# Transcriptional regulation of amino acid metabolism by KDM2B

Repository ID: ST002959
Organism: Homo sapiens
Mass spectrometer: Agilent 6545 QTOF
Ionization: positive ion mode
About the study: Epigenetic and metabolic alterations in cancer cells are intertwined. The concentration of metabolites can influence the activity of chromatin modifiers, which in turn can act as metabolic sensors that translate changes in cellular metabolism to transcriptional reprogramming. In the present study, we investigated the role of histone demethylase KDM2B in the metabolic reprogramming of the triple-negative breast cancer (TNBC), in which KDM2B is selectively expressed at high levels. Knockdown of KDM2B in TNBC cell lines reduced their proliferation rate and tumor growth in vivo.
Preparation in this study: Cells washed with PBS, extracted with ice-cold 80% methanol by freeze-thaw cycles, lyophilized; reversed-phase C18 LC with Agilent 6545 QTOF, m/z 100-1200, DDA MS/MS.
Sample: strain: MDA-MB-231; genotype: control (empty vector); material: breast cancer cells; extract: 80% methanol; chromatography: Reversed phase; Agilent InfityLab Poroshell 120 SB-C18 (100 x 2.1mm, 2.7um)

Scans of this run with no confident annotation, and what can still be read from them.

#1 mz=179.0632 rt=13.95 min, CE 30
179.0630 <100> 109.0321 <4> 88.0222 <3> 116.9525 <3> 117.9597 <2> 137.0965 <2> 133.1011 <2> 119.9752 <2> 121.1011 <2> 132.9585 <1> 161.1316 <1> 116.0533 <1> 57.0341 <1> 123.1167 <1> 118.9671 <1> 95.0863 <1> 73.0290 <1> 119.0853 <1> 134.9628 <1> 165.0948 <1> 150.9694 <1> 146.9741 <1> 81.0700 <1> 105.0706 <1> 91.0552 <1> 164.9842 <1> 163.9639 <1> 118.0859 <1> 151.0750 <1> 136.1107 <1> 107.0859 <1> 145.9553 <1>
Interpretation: Small ions: 105.0706 C8H9+.

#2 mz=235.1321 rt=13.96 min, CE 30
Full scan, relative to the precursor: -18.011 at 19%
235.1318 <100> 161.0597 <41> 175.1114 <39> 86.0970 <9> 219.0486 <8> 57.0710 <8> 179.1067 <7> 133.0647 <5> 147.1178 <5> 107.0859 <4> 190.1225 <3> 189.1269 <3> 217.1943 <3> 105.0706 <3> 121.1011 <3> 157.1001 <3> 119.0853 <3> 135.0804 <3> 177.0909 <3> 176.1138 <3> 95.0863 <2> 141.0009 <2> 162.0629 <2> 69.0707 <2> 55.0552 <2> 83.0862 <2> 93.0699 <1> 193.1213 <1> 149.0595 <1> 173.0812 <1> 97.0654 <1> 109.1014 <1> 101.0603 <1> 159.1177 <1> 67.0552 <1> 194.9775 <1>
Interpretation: Losses from the precursor: C2H4O2 to 175.1114. Small ions: 147.1178 C11H15+, 121.1011 C9H13+, 107.0859 C8H11+, 105.0706 C8H9+, 95.0863 C7H11+, 86.0970 C5H12N+. Often a marker: 86.0970 (leucine or isoleucine immonium); isomers are possible.

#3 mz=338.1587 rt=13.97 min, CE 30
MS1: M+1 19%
182.0450 <100> [C8H8NO4+] 139.1114 <40> [C9H15O+] 164.0337 <35> 120.0451 <28> [C7H6NO+] 121.1011 <20> [C9H13+] 69.0707 <18> [C5H9+] 81.0710 <15> [C6H9+] 138.0545 <14> [C7H8NO2+] 111.1177 <12> [C8H15+] 97.1017 <11> [C7H13+] 95.0863 <10> [C7H11+] 83.0862 <9> [C6H11+] 157.1226 <8> [C9H17O2+] 149.1320 <7> [C11H17+] 93.0699 <7> [C7H9+] 57.0705 <6> [C4H9+] 125.0954 <5> 92.0505 <5> [C6H6N+] 109.1014 <5> [C8H13+] 123.1167 <5> [C9H15+] 85.1018 <4> [C6H13+] 99.0808 <4> 324.9819 <4> 107.0859 <3> 78.9970 <3> 155.8452 <3> 119.0853 <3> 63.0843 <3> 72.0812 <3>
Interpretation: Ion formula probably C17H24NO6+. (p = 0.63)

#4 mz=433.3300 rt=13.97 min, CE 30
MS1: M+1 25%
71.0863 <100> [C5H11+] 149.0231 <75> [C8H5O3+] 85.1017 <68> [C6H13+] 57.0709 <52> [C4H9+] 97.0654 <8> [C6H9O+] 89.0605 <7> 111.0810 <5> [C7H11O+] 98.9846 <5> 71.9925 <5> 133.0866 <4> 95.0863 <4> [C7H11+] 165.0908 <4> [C10H13O2+] 135.1191 <4> 121.1011 <4> 109.9658 <4>
Interpretation: Likely formula C27H44O4 ([M+H]+, ion C27H45O4+). (p = 0.91).
Possible structures for C27H44O4 [M+H]+ (probability): CC(C)CCCCCCCOC(=O)c1ccccc1C(=O)OCCCCCCC(C)C: 14% | 2-O-decyl 1-O-nonyl benzene-1,2-dicarboxylate, CCCCCCCCCCOC(=O)c1ccccc1C(=O)OCCCCCCCCC: 9% | not listed: 77%

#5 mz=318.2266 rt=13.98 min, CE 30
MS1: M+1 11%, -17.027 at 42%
69.9207 <100> 95.0863 <78> [C7H11+] 111.0444 <73> [C6H7O2+] 113.0603 <63> [C6H9O2+] 282.2624 <59> 81.0707 <59> [C6H9+] 97.0654 <59> [C6H9O+] 101.0603 <58> [C5H9O2+] 57.0709 <55> [C4H9+] 59.0502 <52> [C3H7O+] 171.1367 <45> 129.0552 <43> [C6H9O3+] 58.0660 <43> 153.1281 <43> [C10H17O+] 109.1014 <42> [C8H13+] 137.1330 <39> [C10H17+] 99.0453 <34> [C5H7O2+] 133.1012 <33> [C10H13+] 135.1161 <32> 123.0804 <31> [C8H11O+] 71.0863 <27> [C5H11+] 119.0866 <24> [C9H11+] 83.0862 <22> [C6H11+] 237.1867 <22> [C15H25O2+ loss of CH7NO3] 265.1783 <20> 121.1024 <19> [C9H13+] 103.9961 <19> 281.1101 <19> 314.1211 <19> 276.7581 <17>
Interpretation: Composition C16H32NO5+; not identified further. (p = 0.97)

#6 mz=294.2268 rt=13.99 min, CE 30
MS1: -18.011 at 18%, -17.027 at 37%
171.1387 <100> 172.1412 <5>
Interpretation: Composition C14H32NO5+; not identified further. A better scan would help confirm this. Some main peaks are unassigned, so the spectrum may be mixed.

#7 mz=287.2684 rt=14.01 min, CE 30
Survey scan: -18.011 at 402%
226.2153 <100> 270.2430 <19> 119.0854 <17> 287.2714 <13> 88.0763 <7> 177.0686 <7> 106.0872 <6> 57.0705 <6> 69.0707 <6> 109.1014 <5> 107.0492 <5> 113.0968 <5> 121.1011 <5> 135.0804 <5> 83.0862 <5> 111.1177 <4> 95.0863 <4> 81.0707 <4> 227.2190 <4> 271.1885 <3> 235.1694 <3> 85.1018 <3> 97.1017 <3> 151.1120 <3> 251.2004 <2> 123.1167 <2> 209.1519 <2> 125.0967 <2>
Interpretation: Likely formula C16H34N2O2 ([M+H]+, ion C16H35N2O2+).

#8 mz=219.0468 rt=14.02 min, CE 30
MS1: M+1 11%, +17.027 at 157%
141.0010 <100> [C6H5O2S+ loss of C6H6] 219.0488 <78> [C12H11O2S+ precursor] 53.0395 <26> [C4H5+] 137.1073 <15> 95.0492 <14> [C6H7O+] 105.0452 <12> 201.1281 <8> 57.0705 <6> 131.0853 <6> [C10H11+ loss of C2O2S] 59.0498 <6> 182.1034 <5> 200.1147 <5> 81.0340 <5> [C5H5O+] 135.0804 <5> 149.0958 <4> 69.0707 <4> 145.0646 <4> [C10H9O+ loss of C2H2OS] 173.1330 <4> 58.0660 <4> 203.1451 <4> 161.1317 <4> 83.0862 <4> 142.0035 <4> 177.0909 <3> 109.1014 <3> 163.0754 <3> 121.1024 <3> 176.1426 <3> 117.0702 <3> 77.0391 <3> 159.1177 <3> 87.0443 <2> 167.8284 <2> 66.0088 <2>
Interpretation: [M+H]+ of C12H10O2S, probably Diphenylsulfone, O=S(=O)(c1ccccc1)c1ccccc1. (p = 0.90).
Possible structures for C12H10O2S [M+H]+ (probability): Diphenylsulfone, O=S(=O)(c1ccccc1)c1ccccc1: 90% | not listed: 10%
